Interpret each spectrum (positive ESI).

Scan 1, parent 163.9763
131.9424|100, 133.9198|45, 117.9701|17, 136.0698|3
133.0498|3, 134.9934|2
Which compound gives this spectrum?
Likely inorganic or metal-containing ion. This scan alone may not settle the call. It comes off at 16.6 min.

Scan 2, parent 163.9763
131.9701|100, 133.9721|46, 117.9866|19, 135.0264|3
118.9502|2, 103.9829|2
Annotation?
Likely inorganic or metal-containing ion. This scan alone may not settle the call. It comes off at 16.6 min.

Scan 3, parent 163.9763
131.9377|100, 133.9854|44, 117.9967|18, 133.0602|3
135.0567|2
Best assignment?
Likely inorganic or metal-containing ion. This scan alone may not settle the call. It comes off at 16.7 min.

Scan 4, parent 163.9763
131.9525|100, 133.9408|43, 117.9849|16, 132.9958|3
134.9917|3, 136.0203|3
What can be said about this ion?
Likely inorganic or metal-containing ion. It comes off at 16.7 min.

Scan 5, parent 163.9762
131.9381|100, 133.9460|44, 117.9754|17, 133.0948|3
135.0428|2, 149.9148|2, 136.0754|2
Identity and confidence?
Likely inorganic or metal-containing ion. This scan alone may not settle the call. It comes off at 16.7 min.

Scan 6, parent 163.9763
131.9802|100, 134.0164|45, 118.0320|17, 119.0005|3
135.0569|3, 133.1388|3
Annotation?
Likely inorganic or metal-containing ion. This scan alone may not settle the call. It comes off at 16.7 min.

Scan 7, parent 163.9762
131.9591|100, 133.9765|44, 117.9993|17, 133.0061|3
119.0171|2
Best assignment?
Likely inorganic or metal-containing ion. This scan alone may not settle the call. It comes off at 16.7 min.

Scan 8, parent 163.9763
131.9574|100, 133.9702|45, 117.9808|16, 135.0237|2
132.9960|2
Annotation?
Likely inorganic or metal-containing ion. This scan alone may not settle the call. It comes off at 16.7 min.

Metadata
Organism or sample type: Homo sapiens
Acquired on: LTQ Orbitrap Velos (Thermo Scientific)
Material: maternal plasma
Study: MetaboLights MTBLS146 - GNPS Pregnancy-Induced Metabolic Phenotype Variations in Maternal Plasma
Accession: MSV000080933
